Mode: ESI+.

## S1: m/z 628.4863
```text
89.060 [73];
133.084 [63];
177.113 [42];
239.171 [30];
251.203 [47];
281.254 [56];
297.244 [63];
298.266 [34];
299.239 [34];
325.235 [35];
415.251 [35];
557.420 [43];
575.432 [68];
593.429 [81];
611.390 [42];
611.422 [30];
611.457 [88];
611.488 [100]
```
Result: Precursor loses NH3 to 611.457. Low-mass fragments fit 89.060 C4H9O2+. Possible markers: 89.060 (polyethylene glycol unit). No formula scored well. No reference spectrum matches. Elutes at 484 s.

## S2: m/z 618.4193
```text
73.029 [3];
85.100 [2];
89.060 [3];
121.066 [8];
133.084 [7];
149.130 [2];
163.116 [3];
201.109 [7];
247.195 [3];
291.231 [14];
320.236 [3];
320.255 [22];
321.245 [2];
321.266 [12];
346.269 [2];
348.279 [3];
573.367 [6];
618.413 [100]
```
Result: Low-mass fragments fit 89.060 C4H9O2+, 85.100 C6H13+, 73.029 C3H5O2+. No formula scored well. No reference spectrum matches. Elutes at 463 s.

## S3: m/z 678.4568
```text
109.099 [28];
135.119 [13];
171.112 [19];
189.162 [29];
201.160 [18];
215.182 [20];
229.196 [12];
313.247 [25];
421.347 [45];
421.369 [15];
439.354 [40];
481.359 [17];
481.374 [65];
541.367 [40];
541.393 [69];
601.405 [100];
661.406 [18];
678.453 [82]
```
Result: Best ion formula, uncertain: C38H64NO9+. Elutes at 469 s.
Annotated peaks: 189.162 C14H21+; 229.196 C17H25+; 421.347 C30H45O+; 421.369 C27H49O3+; 439.354 C30H47O2+; 481.374 C25H53O8+; 541.393 C34H53O5+; 601.405 C36H57O7+; 678.453 C38H64NO9+ precursor

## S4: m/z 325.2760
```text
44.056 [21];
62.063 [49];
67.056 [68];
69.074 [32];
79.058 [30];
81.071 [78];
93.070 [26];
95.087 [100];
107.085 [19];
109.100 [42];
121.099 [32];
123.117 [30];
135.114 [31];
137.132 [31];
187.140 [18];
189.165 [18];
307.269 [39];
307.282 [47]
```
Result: The ion is C20H37O3+. A better scan would help confirm this. Elutes at 493 s.

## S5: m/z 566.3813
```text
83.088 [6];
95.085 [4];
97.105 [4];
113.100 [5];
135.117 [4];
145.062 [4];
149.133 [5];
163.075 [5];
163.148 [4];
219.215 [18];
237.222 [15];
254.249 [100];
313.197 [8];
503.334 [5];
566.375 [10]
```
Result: Best ion formula, uncertain: C28H57NO8P+. Likely class: Glycerophospholipids. Elutes at 490 s.
Annotated peaks: 95.085 C7H11+; 135.117 C10H15+; 149.133 C11H17+; 163.075 C10H11O2+; 163.148 C12H19+; 237.222 C16H29O+; 254.249 C16H32NO+

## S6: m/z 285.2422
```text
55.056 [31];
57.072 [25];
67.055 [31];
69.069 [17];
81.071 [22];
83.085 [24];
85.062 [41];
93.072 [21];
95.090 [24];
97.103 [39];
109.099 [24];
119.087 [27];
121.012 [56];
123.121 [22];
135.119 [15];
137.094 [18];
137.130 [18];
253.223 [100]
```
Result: Best ion formula, uncertain: C17H33O3+. Much of the strong signal is not assigned to this ion. Elutes at 465 s.

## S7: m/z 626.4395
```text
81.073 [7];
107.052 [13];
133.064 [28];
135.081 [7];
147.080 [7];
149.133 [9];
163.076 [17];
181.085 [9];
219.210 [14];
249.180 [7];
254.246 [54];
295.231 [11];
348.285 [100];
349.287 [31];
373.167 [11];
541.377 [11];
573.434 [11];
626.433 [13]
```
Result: Low-mass fragments fit 149.133 C11H17+. Ranked ion formulas (unconfirmed): C38H60NO6+, score 0.37. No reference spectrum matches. Elutes at 489 s.

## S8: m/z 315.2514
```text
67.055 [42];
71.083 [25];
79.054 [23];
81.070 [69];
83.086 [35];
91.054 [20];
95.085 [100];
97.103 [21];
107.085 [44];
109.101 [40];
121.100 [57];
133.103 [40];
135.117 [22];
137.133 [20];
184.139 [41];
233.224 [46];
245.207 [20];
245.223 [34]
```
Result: Best ion formula, uncertain: C18H35O4+. Elutes at 462 s.
Annotated peaks: 67.055 C5H7+; 79.054 C6H7+; 81.070 C6H9+; 83.086 C6H11+; 91.054 C7H7+; 95.085 C7H11+; 107.085 C8H11+; 109.101 C8H13+; 133.103 C10H13+; 135.117 C10H15+; 137.133 C10H17+

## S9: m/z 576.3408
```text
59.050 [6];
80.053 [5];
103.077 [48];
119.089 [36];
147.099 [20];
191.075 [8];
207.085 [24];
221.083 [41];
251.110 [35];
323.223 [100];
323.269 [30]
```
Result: Low-mass fragments fit 103.077 C5H11O2+, 59.050 C3H7O+. No formula scored well. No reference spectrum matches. Elutes at 491 s.

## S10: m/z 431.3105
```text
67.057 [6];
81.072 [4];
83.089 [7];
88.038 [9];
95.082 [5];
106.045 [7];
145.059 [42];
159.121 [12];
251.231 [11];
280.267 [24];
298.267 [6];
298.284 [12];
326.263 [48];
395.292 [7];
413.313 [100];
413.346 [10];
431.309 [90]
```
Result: Best ion formula, uncertain: C22H43N2O6+. A better scan would help confirm this. Elutes at 485 s.

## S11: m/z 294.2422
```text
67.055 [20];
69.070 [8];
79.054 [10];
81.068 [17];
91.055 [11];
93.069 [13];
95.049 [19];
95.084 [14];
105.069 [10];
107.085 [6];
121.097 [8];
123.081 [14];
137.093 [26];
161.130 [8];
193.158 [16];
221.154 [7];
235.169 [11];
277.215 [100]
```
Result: Best ion formula, uncertain: C18H32NO2+. Elutes at 469 s.
Annotated peaks: 67.055 C5H7+; 69.070 C5H9+; 79.054 C6H7+; 81.068 C6H9+; 91.055 C7H7+; 93.069 C7H9+; 95.049 C6H7O+; 95.084 C7H11+; 105.069 C8H9+; 107.085 C8H11+; 123.081 C8H11O+; 193.158 C13H21O+; 221.154 C14H21O2+; 235.169 C15H23O2+; 277.215 C18H29O2+

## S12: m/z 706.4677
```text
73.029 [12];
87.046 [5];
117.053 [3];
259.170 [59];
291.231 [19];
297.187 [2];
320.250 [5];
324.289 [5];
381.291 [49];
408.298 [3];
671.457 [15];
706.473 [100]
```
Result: Low-mass fragments fit 117.053 C5H9O3+, 73.029 C3H5O2+. Ranked ion formulas (unconfirmed): C36H69NO10P+, score 0.19; C43H64NO7+, score 0.08. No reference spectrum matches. Elutes at 459 s.

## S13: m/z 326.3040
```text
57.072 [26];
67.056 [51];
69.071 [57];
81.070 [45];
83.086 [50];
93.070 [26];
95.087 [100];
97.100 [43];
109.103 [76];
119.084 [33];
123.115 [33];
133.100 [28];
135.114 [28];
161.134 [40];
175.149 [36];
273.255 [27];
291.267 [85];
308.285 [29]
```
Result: Likely formula C20H36O2 ([M+NH4]+, ion C20H40NO2+). Elutes at 480 s.
Annotated peaks: 69.071 C5H9+; 81.070 C6H9+; 83.086 C6H11+; 93.070 C7H9+; 95.087 C7H11+; 97.100 C7H13+; 109.103 C8H13+; 133.100 C10H13+; 161.134 C12H17+; 175.149 C13H19+; 291.267 C20H35O+

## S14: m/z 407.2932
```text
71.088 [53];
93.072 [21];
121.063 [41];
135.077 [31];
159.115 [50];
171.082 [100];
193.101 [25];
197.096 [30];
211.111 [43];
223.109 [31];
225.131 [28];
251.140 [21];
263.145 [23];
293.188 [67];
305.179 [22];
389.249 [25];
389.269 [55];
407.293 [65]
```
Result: No formula scored well. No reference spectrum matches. Elutes at 459 s.

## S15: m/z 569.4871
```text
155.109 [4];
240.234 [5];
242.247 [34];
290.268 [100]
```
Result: Ranked ion formulas (unconfirmed): C33H65N2O5+, score 0.48. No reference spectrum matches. Elutes at 481 s.

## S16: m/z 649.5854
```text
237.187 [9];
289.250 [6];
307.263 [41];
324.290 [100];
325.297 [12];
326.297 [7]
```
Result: Ranked ion formulas (unconfirmed): C40H77N2O4+, score 0.14. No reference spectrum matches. Elutes at 455 s.

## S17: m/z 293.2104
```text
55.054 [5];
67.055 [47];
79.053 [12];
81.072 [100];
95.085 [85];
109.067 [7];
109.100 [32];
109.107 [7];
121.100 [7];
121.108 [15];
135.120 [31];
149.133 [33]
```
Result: The ion is C18H29O3+. Elutes at 473 s.
Annotated peaks: 55.054 C4H7+; 67.055 C5H7+; 79.053 C6H7+; 95.085 C7H11+; 109.100 C8H13+; 121.100 C9H13+; 149.133 C11H17+

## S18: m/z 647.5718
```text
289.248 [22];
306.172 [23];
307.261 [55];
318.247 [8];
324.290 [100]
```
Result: Best ion formula, uncertain: C40H75N2O4+. Elutes at 469 s.
Annotated peaks: 289.248 C15H33N2O3+; 306.172 C17H24NO4+; 324.290 C20H38NO2+

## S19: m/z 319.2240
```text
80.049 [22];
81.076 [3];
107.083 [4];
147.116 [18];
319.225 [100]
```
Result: The ion is C18H32NaO3+. Another ion of the same compound would help confirm this. Elutes at 480 s.

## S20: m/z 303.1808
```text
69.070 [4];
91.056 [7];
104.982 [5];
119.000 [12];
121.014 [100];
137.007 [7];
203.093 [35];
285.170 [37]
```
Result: Precursor loses H2O to 285.170. Ranked ion formulas (unconfirmed): C16H23N4O2+, score 0.27. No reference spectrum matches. Elutes at 468 s.

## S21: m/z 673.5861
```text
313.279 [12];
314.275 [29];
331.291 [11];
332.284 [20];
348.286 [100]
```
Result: Best ion formula, uncertain: C40H78N2NaO4+. Elutes at 491 s.
Annotated peaks: 348.286 C20H39NNaO2+

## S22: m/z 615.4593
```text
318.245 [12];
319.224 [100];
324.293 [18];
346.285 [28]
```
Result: Best ion formula, uncertain: C36H64NaO6+. Another ion of the same compound would help confirm this. Elutes at 461 s.
Annotated peaks: 319.224 C18H32NaO3+

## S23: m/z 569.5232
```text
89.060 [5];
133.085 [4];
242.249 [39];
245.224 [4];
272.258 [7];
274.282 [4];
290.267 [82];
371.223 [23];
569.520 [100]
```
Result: Ranked ion formulas (unconfirmed): C34H69N2O4+, score 0.69. Under C34H69N2O4+: fragments: 290.267 C16H36NO3+, 272.258 C16H34NO2+, 245.224 C13H29N2O2+, 242.249 C15H32NO+. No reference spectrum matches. Elutes at 493 s.

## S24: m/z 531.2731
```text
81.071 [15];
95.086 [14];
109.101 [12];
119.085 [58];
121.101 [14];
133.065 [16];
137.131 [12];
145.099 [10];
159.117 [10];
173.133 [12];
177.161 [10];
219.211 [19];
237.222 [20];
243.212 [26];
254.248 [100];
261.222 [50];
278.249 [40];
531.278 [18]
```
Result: Best ion formula, uncertain: C33H39O6+. Another ion of the same compound would help confirm this. Elutes at 485 s.
Annotated peaks: 81.071 C6H9+; 95.086 C7H11+; 109.101 C8H13+; 119.085 C9H11+; 121.101 C9H13+; 133.065 C9H9O+; 137.131 C10H17+; 159.117 C12H15+; 173.133 C13H17+; 219.211 C16H27+; 237.222 C16H29O+; 243.212 C18H27+; 261.222 C18H29O+; 531.278 C33H39O6+ precursor

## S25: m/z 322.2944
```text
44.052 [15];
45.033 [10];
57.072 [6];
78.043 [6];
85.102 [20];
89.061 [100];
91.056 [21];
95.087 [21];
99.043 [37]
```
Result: Best ion formula, uncertain: C17H40NO4+. A better scan would help confirm this. Elutes at 466 s.
Annotated peaks: 45.033 C2H5O+; 85.102 C6H13+; 91.056 C7H7+; 95.087 C7H11+; 99.043 C5H7O2+
Structure candidates for C17H36O4 [M+NH4]+, most likely first: 2-[2-(2-undecoxyethoxy)ethoxy]ethanol, CCCCCCCCCCCOCCOCCOCCO, p=27%; not listed, p=73%

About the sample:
Source given for the study: unidentified soil organisms
MS platform: TripleTOF 5600
Method: positive mode, TripleTOF 5600
Material: soil
Dataset: Nitrogen deposition soil samples
